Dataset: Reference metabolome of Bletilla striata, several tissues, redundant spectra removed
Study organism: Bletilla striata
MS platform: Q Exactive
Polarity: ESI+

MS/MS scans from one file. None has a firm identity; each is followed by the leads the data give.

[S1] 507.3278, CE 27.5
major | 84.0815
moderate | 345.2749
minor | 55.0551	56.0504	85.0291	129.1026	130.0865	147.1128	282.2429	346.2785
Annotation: Ion formula probably C24H47N2O9+.
Peak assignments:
  84.0815 C5H10N+
  130.0865 C6H12NO2+
  282.2429 C17H32NO2+
  345.2749 C18H37N2O4+

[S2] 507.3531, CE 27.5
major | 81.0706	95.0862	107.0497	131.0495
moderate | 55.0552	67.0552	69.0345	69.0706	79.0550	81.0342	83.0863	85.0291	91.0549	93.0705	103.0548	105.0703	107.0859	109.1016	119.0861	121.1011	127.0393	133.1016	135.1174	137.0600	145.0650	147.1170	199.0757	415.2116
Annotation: By mass alone: 147.1170 C11H15+, 135.1174 C10H15+, 133.1016 C10H13+, 127.0393 C6H7O3+, 121.1011 C9H13+, 119.0861 C9H11+, 109.1016 C8H13+, 107.0859 C8H11+, 107.0497 C7H7O+, 105.0703 C8H9+, 103.0548 C8H7+, 95.0862 C7H11+, 93.0705 C7H9+, 91.0549 C7H7+, 85.0291 C4H5O2+, 83.0863 C6H11+, 81.0706 C6H9+, 81.0342 C5H5O+, 79.0550 C6H7+. Formula: undetermined. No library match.

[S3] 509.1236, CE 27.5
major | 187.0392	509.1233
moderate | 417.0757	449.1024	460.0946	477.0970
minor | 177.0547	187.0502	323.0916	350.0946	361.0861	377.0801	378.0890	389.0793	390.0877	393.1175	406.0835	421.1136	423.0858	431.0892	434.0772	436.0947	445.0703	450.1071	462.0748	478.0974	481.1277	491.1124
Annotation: Ion formula probably C30H21O8+.
Peak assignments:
  177.0547 C10H9O3+
  187.0392 C11H7O3+
  323.0916 C19H15O5+
  361.0861 C25H13O3+
  449.1024 C28H17O6+
  460.0946 C29H16O6+•
  477.0970 C29H17O7+
  509.1233 precursor
